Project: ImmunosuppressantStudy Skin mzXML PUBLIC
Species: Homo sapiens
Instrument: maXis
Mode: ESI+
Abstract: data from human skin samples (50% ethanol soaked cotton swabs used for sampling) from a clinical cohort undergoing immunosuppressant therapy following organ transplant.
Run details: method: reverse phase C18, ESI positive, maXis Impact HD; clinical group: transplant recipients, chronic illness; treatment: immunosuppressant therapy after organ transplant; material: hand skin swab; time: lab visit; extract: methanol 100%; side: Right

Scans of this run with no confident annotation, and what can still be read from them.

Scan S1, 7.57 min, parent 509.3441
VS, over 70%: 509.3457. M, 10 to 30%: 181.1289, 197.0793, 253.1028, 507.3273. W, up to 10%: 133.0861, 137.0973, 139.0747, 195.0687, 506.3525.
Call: Best ion formula, uncertain: C29H49O7+. This scan alone may not settle the call.

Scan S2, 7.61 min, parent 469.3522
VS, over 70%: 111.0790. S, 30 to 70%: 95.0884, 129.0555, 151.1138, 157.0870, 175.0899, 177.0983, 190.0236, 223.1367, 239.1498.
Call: Best ion formula, uncertain: C27H49O6+. Some main peaks are unassigned, so the spectrum may be mixed.

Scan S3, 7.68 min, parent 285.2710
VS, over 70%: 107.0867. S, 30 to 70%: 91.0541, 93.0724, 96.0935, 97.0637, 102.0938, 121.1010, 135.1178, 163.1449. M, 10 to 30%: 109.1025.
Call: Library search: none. No confident formula.

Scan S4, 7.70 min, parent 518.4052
VS, over 70%: 227.1283 [C12H19O4+], 313.2732 [C19H37O3+]. S, 30 to 70%: 189.1130 [C9H17O4+], 245.1388 [C12H21O5+]. M, 10 to 30%: 123.0818, 125.0971 [C8H13O+], 209.0790, 228.1330, 314.2774, 483.3686 [C28H51O6+ (loss of H2O + NH3)].
Call: Best ion formula, uncertain: C28H56NO7+.

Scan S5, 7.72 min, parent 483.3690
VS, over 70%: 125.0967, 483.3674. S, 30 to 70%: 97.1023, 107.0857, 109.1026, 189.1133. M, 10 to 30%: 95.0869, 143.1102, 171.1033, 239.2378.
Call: Best ion formula, uncertain: C28H51O6+. Possibly formed in the source.

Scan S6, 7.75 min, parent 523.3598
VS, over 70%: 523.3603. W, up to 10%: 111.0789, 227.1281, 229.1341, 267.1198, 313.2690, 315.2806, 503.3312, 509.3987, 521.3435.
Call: The ion is C28H52NaO7+. This scan alone may not settle the call.

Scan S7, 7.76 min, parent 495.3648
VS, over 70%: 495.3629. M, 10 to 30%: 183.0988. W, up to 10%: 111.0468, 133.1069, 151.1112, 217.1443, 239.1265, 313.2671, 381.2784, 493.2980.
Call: Best ion formula, uncertain: C27H52NaO6+. Another ion of the same compound would help confirm this.

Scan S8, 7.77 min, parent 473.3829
VS, over 70%: 217.1443 [C11H21O4+], 313.2742 [C19H37O3+ (loss of C8H16O3)]. S, 30 to 70%: 97.1033, 314.2772, 455.3716 [C27H51O5+ (loss of H2O)]. M, 10 to 30%: 81.0703 [C6H9+], 107.0875, 109.1023, 125.0962 [C8H13O+], 456.3753.
Call: Best ion formula, uncertain: C27H53O6+. This scan alone may not settle the call. Estimated probability 0.79.

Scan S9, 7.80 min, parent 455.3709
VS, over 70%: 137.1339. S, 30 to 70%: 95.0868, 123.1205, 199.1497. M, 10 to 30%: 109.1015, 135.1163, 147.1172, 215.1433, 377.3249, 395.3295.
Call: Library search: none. No confident formula. Losses from the precursor: C6H6 to 377.3249. By mass alone: 147.1172 C11H15+, 135.1163 C10H15+, 109.1015 C8H13+.

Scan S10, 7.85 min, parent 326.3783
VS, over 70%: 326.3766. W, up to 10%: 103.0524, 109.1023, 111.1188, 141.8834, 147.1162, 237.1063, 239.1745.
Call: The ion is C22H48N+. This scan alone may not settle the call.

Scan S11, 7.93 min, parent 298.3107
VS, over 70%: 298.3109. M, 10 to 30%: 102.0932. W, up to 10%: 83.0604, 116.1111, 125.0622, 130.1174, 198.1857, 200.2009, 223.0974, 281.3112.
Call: Ion C19H40NO+, likely [M+H]+ of C19H39NO; structure open.

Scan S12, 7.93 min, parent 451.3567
VS, over 70%: 187.1488 [C14H19+]. S, 30 to 70%: 133.1033, 147.1172 [C11H15+], 201.1638 [C15H21+], 203.1814, 391.3375 [C29H43+ (loss of C2H4O2)]. M, 10 to 30%: 109.1029, 175.1472 [C13H19+], 189.1622, 241.1960 [C18H25+].
Call: Likely methyl betulonate, C=C(C)C1CCC2(C(=O)OC)CCC3(C)C(CCC4C5(C)CCC(=O)C(C)(C)C5CCC43C)C12 (C31H48O3, [M+H-H2O]+). Class: Prenol lipids. Estimated probability 0.71.
Chance of each structure for C31H48O3 [M+H-H2O]+: methyl betulonate, C=C(C)C1CCC2(C(=O)OC)CCC3(C)C(CCC4C5(C)CCC(=O)C(C)(C)C5CCC43C)C12: 71% | not listed: 29%

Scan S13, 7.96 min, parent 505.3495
VS, over 70%: 505.3498 [precursor]. W, up to 10%: 133.0986, 147.0428, 193.1240, 219.1027 [C13H15O3+], 223.0967 [C12H15O4+], 223.1330 [C13H19O3+], 224.1331, 249.1099 [C12H18NaO4+], 503.2885.
Call: Best ion formula, uncertain: C28H50NaO6+. This scan alone may not settle the call. Estimated probability 0.73.

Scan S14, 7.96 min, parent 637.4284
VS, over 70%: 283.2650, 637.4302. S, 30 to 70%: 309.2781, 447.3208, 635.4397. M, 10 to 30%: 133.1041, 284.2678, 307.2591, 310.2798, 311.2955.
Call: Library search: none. No confident formula.

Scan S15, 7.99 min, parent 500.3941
VS, over 70%: 209.1180 [C12H17O3+]. S, 30 to 70%: 149.0976, 167.1059 [C10H15O2+]. M, 10 to 30%: 107.0884, 139.0760 [C8H11O2+], 168.1090, 191.1075 [C12H15O2+], 210.1217, 227.1328, 465.3571 [C28H49O5+ (loss of H2O + NH3)].
Call: Ion C28H54NO6+, likely [M+NH4]+ of C28H50O6; structure open. This scan alone may not settle the call. Estimated probability 0.70.
